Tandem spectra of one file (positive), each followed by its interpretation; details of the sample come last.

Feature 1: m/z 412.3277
strong (>30%): 367.2687 [C18H39O7+ (C2H7N lost)] 175.1329 [C9H19O3+] 117.0913 [C6H13O2+]
medium (5-30%): 368.2726 233.1744 176.1363 145.1335 133.0861 125.0962 [C8H13O+] 118.0945 115.0756 [C6H11O2+] 103.0394 [C4H7O3+] 99.0810 [C6H11O+] 89.0602 [C4H9O2+] 87.0446 [C4H7O2+]
weak (<5%): 251.1850 [C12H27O5+ (C8H19NO2 lost)] 193.1459 127.1120 [C8H15O+] 127.0753 123.0806 [C8H11O+] 109.0652 107.0871 103.0758 [C5H11O2+] 99.0444 [C5H7O2+] 97.0653 95.0870 93.0714 81.0705
-> Ion formula probably C20H46NO7+. Elutes at 3.3 min.
Possible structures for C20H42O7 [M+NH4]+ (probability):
CCOCC(C)OCC(C)OCC(C)OCC(C)OCC(C)OCC(C)O (21%)
CCOC(C)COC(C)COC(C)COC(C)COC(C)COC(C)CO (9%)
none of these (70%)

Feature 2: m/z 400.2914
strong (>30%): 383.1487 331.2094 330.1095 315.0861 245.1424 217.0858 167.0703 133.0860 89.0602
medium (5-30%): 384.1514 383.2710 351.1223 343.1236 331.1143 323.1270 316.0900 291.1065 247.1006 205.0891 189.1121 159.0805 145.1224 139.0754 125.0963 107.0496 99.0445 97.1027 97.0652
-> Ion formula C18H42NO8+; adduct and structure open. This scan alone may not settle the call. Much of the strong signal is not assigned to this ion. Elutes at 3.3 min.

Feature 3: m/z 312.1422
strong (>30%): 312.1418 [C13H23NNaO6+ precursor] 151.0391 [C8H7O3+ (C5H16NNaO3 lost)]
medium (5-30%): 275.2007 189.1277 169.0861 [C9H13O3+ (C4H10NNaO3 lost)] 169.0494 [C8H9O4+ (C5H14NNaO2 lost)] 155.1065 [C9H15O2+ (C4H8NNaO4 lost)] 149.0963 [C10H13O+ (C3H10NNaO5 lost)] 137.0598 [C8H9O2+ (C5H14NNaO4 lost)] 127.1119 [C8H15O+ (C5H8NNaO5 lost)] 125.0963 [C8H13O+ (C5H10NNaO5 lost)] 125.0599 [C7H9O2+ (C6H14NNaO4 lost)] 123.0807 [C8H11O+ (C5H12NNaO5 lost)] 121.1015 [C9H13+ (C4H10NNaO6 lost)] 111.0807 [C7H11O+] 107.0859 [C8H11+] 99.0446 [C5H7O2+] 97.0653 [C6H9O+] 95.0860 [C7H11+] 93.0705 [C7H9+] 81.0705 [C6H9+]
weak (<5%): 152.0424 127.0755 [C7H11O2+ (C6H12NNaO4 lost)] 109.1016 [C8H13+] 107.0494 [C7H7O+] 95.0497 [C6H7O+] 85.0654 [C5H9O+] 85.0290 [C4H5O2+]
-> Ion formula probably C13H23NNaO6+. Another ion of the same compound would help confirm this. Elutes at 3.3 min.

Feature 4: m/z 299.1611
strong (>30%): 199.0730 [C6H16O5P+ (C6H12O lost)] 107.0495 [C7H7O+ (C5H21O5P lost)] 101.0965 [C6H13O+ (C6H15O5P lost)] 99.0445 [C5H7O2+] 83.0861 [C6H11+]
medium (5-30%): 299.1586 241.0874 213.0943 211.0752 200.0765 181.0674 143.0104 [C2H8O5P+ (C10H20O lost)] 139.0753 [C8H11O2+ (C4H17O4P lost)] 137.0961 [C9H13O+ (C3H15O5P lost)] 125.0979 123.0458 121.0650 [C8H9O+ (C4H19O5P lost)] 111.0808 [C7H11O+ (C5H17O5P lost)] 109.1016 [C8H13+ (C4H15O6P lost)] 109.0663 107.0871 105.0713 98.9846 [H4O4P+] 95.0860 [C7H11+] 95.0496 [C6H7O+] 93.0704 [C7H9+] 83.0505 81.0705 [C6H9+]
-> Tentatively Bis(2-butoxyethyl) hydrogen phosphate, CCCCOCCOP(=O)(O)OCCOCCCC (C12H27O6P, [M+H]+). Elutes at 3.3 min.
Possible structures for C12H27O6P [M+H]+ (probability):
Bis(2-butoxyethyl) hydrogen phosphate, CCCCOCCOP(=O)(O)OCCOCCCC (59%)
none of these (41%)

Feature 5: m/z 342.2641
strong (>30%): 342.2636 [C19H36NO4+ precursor] 181.0495
medium (5-30%): 140.1433 [C9H18N+] 123.1170 [C9H15+] 107.0494 [C7H7O+] 81.0705 [C6H9+]
weak (<5%): 225.1240 187.1119 [C13H15O+ (C6H21NO3 lost)] 182.0555 173.0963 [C12H13O+ (C7H23NO3 lost)] 166.0628 155.0704 [C8H11O3+ (C11H25NO lost)] 143.1068 [C8H15O2+ (C11H21NO2 lost)] 137.0598 [C8H9O2+] 133.0649 [C9H9O+] 133.0287 [C8H5O2+] 131.0492 [C9H7O+] 125.0962 [C8H13O+] 124.1202 109.1014 [C8H13+] 109.0650 [C7H9O+] 107.0859 [C8H11+] 99.0445 [C5H7O2+] 95.0870 93.0713 84.0813 [C5H10N+] 83.0861 [C6H11+] 75.0447 [C3H7O2+]
-> Ion formula probably C19H36NO4+. Elutes at 3.3 min.

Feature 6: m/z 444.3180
strong (>30%): 133.0860 89.0602 [C4H9O2+]
medium (5-30%): 427.2909 [C20H43O9+ (NH3 lost)] 189.1511 177.1123 [C8H17O4+] 147.1016 [C7H15O3+] 145.1223 [C8H17O2+] 117.0913 [C6H13O2+] 107.0495 [C7H7O+] 103.0758 [C5H11O2+] 101.0965 [C6H13O+] 90.0636 87.0446 [C4H7O2+]
weak (<5%): 444.3218 [C20H46NO9+ precursor] 428.2953 349.1797 187.1116 147.0825 134.0896 131.1067 [C7H15O2+] 125.0978 109.0652 107.0860 103.0395 99.0456 95.0496 87.0810 [C5H11O+] 83.0861 [C6H11+]
-> Ion C20H46NO9+, likely [M+NH4]+ of C20H42O9; structure open. Likely class: Organooxygen compounds. Elutes at 3.3 min.

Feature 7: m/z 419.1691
strong (>30%): 330.1095 [C18H18O6+•] 315.0859 [C17H15O6+ (C5H12O2 lost)] 205.0858 [C12H13O3+] 167.0702 [C9H11O3+]
medium (5-30%): 401.1669 383.1486 [C22H23O6+ (2 H2O lost)] 361.2191 351.1227 [C21H19O5+ (CH8O3 lost)] 343.1174 [C19H19O6+ (C3H8O2 lost)] 331.1134 323.1264 316.0893 291.1010 269.0807 [C16H13O4+ (C6H14O4 lost)] 247.0964 [C14H15O4+ (C8H12O4 lost)] 217.0859 [C13H13O3+] 187.0752 [C12H11O2+] 181.0522 173.0596 [C11H9O2+] 168.0739 159.0804 [C11H11O+] 145.0647 [C10H9O+] 133.0860 125.0962 [C8H13O+] 107.0495 [C7H7O+] 89.0602 [C4H9O2+] 87.0446 [C4H7O2+] 83.0861 [C6H11+]
-> [M+H]+ of C22H26O8; probably syringaresinol, COc1cc(C2OCC3C(c4cc(OC)c(O)c(OC)c4)OCC23)cc(OC)c1O or a near isomer. Elutes at 3.3 min.
Possible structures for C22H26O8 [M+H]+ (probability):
syringaresinol, COc1cc(C2OCC3C(c4cc(OC)c(O)c(OC)c4)OCC23)cc(OC)c1O (32%)
none of these (68%)

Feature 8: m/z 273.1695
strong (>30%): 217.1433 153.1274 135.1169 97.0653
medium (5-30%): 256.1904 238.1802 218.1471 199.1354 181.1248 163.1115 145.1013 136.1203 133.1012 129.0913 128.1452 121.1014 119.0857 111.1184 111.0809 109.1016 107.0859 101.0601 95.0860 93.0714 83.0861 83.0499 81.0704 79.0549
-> Formula candidates: C14H25O5+ 0.66. Top candidate: [M+H]+ of C14H24O5. Under C14H25O5+: peaks explained: 217.1433 C11H21O4+, 163.1115 C11H15O+, 153.1274 C10H17O+, 145.1013 C11H13+, 135.1169 C10H15+, 129.0913 C7H13O2+, 121.1014 C9H13+, 119.0857 C9H11+, 111.0809 C7H11O+, 109.1016 C8H13+, 107.0859 C8H11+, 101.0601 C5H9O2+, 97.0653 C6H9O+, 95.0860 C7H11+, 83.0861 C6H11+, 83.0499 C5H7O+, 81.0704 C6H9+, 79.0549 C6H7+. Elutes at 3.3 min.

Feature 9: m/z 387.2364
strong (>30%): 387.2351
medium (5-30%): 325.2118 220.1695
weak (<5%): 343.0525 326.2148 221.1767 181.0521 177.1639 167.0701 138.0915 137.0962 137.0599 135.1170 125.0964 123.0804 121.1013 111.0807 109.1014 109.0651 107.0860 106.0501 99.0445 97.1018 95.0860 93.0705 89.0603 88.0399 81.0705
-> Small ions: 138.0915 C8H12NO+, 137.0962 C9H13O+, 135.1170 C10H15+, 125.0964 C8H13O+, 123.0804 C8H11O+, 121.1013 C9H13+, 111.0807 C7H11O+, 109.1014 C8H13+, 109.0651 C7H9O+, 107.0860 C8H11+, 106.0501 C3H8NO3+, 99.0445 C5H7O2+, 97.1018 C7H13+, 95.0860 C7H11+, 93.0705 C7H9+, 89.0603 C4H9O2+, 88.0399 C3H6NO2+, 81.0705 C6H9+. Commonly read as 89.0603 (polyethylene glycol unit), though other structures fit. Elutes at 3.3 min.

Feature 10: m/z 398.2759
strong (>30%): 131.0704 [C6H11O3+]
medium (5-30%): 132.0737 117.0912 [C6H13O2+] 103.0758 [C5H11O2+] 89.0602 [C4H9O2+]
weak (<5%): 381.2481 [C18H37O8+ (NH3 lost)] 247.1535 189.1120 [C9H17O4+] 175.1331 137.1325 133.0860 132.1017 125.0966 123.0807 115.0755 114.0916 109.0650 107.0860 103.0393 101.0603 99.0443 97.0651 95.0861 95.0494 87.0445 85.0653 83.0862 81.0704
-> Ion formula probably C18H40NO8+. Elutes at 3.3 min.

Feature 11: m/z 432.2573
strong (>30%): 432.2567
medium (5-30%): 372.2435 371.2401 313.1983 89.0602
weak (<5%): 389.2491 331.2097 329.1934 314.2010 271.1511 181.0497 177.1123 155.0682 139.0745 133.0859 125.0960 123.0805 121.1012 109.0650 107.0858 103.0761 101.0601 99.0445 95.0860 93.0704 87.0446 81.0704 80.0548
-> Small ions: 125.0960 C8H13O+, 89.0602 C4H9O2+, 87.0446 C4H7O2+. Commonly read as 89.0602 (polyethylene glycol unit), though other structures fit. Elutes at 3.4 min.

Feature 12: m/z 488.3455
strong (>30%): 133.0860 89.0603 [C4H9O2+]
medium (5-30%): 488.3448 [C22H50NO10+ precursor] 471.3177 [C22H47O10+ (NH3 lost)] 453.0465 189.1484 [C10H21O3+] 177.1122 [C8H17O4+] 165.0911 [C10H13O2+] 147.1015 [C7H15O3+] 145.1224 [C8H17O2+] 131.1067 [C7H15O2+] 117.0913 [C6H13O2+] 103.0758 [C5H11O2+] 101.0965 [C6H13O+] 90.0645 87.0446 [C4H7O2+]
weak (<5%): 472.3182 471.0577 447.3489 325.1222 221.1416 173.0831 134.0911 125.0964 103.0394 95.0862 87.0819 83.0862 [C6H11+]
-> Ion C22H50NO10+, likely [M+NH4]+ of C22H46O10; structure open. Likely class: Organooxygen compounds. Elutes at 3.4 min.

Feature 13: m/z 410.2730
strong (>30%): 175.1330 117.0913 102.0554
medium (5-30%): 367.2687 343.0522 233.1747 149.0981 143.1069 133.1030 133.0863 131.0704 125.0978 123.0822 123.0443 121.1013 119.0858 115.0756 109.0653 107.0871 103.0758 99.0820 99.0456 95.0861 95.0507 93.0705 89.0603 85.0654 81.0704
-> Neutral losses: HNCO to 367.2687. Small ions: 143.1069 C8H15O2+, 131.0704 C6H11O3+, 123.0443 C7H7O2+, 121.1013 C9H13+, 119.0858 C9H11+, 117.0913 C6H13O2+, 115.0756 C6H11O2+, 109.0653 C7H9O+, 103.0758 C5H11O2+, 102.0554 C4H8NO2+, 95.0861 C7H11+, 93.0705 C7H9+, 89.0603 C4H9O2+, 85.0654 C5H9O+, 81.0704 C6H9+. Commonly read as 89.0603 (polyethylene glycol unit), though other structures fit. Elutes at 3.4 min.

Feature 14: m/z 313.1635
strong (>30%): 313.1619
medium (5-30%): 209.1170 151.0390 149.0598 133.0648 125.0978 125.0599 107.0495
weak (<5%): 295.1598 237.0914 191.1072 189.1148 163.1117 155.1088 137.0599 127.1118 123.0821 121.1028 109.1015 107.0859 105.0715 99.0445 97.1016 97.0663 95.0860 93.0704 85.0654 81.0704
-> Formula candidates: C16H25O6+ 0.17. Small ions: 127.1118 C8H15O+, 125.0599 C7H9O2+, 109.1015 C8H13+, 107.0859 C8H11+, 107.0495 C7H7O+, 99.0445 C5H7O2+, 97.1016 C7H13+, 95.0860 C7H11+, 93.0704 C7H9+, 85.0654 C5H9O+, 81.0704 C6H9+. Elutes at 3.4 min.

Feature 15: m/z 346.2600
strong (>30%): 311.2215 [C18H31O4+ (H2O + NH3 lost)] 293.2107 [C18H29O3+ (2 H2O + NH3 lost)] 275.2003 [C18H27O2+ (H9NO3 lost)] 211.1692 [C13H23O2+ (C5H13NO3 lost)] 193.1588 174.1026 155.1066 [C9H15O2+ (C9H21NO3 lost)] 143.0702 [C7H11O3+] 127.1119 [C8H15O+] 107.0859 [C8H11+]
medium (5-30%): 312.2251 212.1725 189.1301 181.0496 175.1483 [C13H19+ (C5H17NO5 lost)] 169.1224 [C10H17O2+ (C8H19NO3 lost)] 165.1275 [C11H17O+ (C7H19NO4 lost)] 151.1116 [C10H15O+ (C8H21NO4 lost)] 129.0548 [C6H9O3+] 125.0962 [C8H13O+] 123.0806 [C8H11O+] 111.0444 [C6H7O2+] 109.1016 [C8H13+] 105.0703 [C8H9+] 101.0602 [C5H9O2+] 95.0870 93.0704 [C7H9+] 85.0653 [C5H9O+]
-> Ion C18H36NO5+, likely [M+NH4]+ of C18H32O5; structure open. Elutes at 3.4 min.

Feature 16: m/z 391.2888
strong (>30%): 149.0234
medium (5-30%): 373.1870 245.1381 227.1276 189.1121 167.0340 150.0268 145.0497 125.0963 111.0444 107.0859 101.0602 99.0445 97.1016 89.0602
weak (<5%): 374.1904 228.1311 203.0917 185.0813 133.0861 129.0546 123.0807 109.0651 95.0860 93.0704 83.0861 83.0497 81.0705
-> Small ions: 125.0963 C8H13O+, 111.0444 C6H7O2+, 107.0859 C8H11+, 101.0602 C5H9O2+, 99.0445 C5H7O2+, 97.1016 C7H13+, 89.0602 C4H9O2+. Elutes at 3.4 min.

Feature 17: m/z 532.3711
strong (>30%): 133.0860 89.0603 [C4H9O2+]
medium (5-30%): 532.3738 [C24H54NO11+ precursor] 189.1483 [C10H21O3+] 177.1122 [C8H17O4+] 147.1016 [C7H15O3+] 145.1223 [C8H17O2+] 131.1085 117.0913 [C6H13O2+] 103.0758 [C5H11O2+] 101.0977 90.0636 87.0446 [C4H7O2+]
weak (<5%): 515.3456 [C24H51O11+ (NH3 lost)] 447.3468 283.1798 221.1422 175.1330 134.0912 131.0719 125.0962 107.0707 103.0395 [C4H7O3+] 101.0613 99.0446 95.0507 87.0819 83.0861
-> Ion formula probably C24H54NO11+. This scan alone may not settle the call. Elutes at 3.4 min.

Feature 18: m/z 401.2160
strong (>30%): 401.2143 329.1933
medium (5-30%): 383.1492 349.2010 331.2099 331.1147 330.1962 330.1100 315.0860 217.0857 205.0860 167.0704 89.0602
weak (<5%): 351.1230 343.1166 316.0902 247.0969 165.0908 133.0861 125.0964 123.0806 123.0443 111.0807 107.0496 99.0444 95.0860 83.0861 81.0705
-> Small ions: 125.0964 C8H13O+, 111.0807 C7H11O+, 107.0496 C7H7O+, 99.0444 C5H7O2+, 95.0860 C7H11+, 89.0602 C4H9O2+, 83.0861 C6H11+, 81.0705 C6H9+. Elutes at 3.4 min.

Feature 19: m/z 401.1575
strong (>30%): 330.1096 [C18H18O6+•] 329.1934 315.0861 [C17H15O6+ (C5H10O lost)] 167.0703 [C9H11O3+]
medium (5-30%): 383.1483 [C22H23O6+ (H2O lost)] 351.1225 [C21H19O5+ (CH6O2 lost)] 349.2008 343.1182 [C19H19O6+ (C3H6O lost)] 331.2101 331.1148 330.1960 323.1270 291.1009 247.1004 217.0863 [C13H13O3+ (C9H12O4 lost)] 205.0861 [C12H13O3+ (C10H12O4 lost)] 165.0911 [C10H13O2+] 163.0389 [C9H7O3+] 133.0860 125.0962 [C8H13O+] 123.0442 [C7H7O2+] 111.0807 [C7H11O+] 107.0495 [C7H7O+] 99.0446 [C5H7O2+] 93.0704 [C7H9+] 89.0602 [C4H9O2+] 83.0861 [C6H11+] 81.0705 [C6H9+]
-> Ion formula C22H25O7+; adduct and structure open. This scan alone may not settle the call. Elutes at 3.4 min.
Possible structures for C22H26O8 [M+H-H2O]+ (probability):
syringaresinol, COc1cc(C2OCC3C(c4cc(OC)c(O)c(OC)c4)OCC23)cc(OC)c1O (30%)
none of these (70%)

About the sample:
Listed for the study as a whole: Homo sapiens, environmental samples
Instrument: Orbitrap (Q-Exactive)
Study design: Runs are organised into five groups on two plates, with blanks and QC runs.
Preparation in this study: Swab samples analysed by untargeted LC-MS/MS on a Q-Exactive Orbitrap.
Sample metadata: material: swab
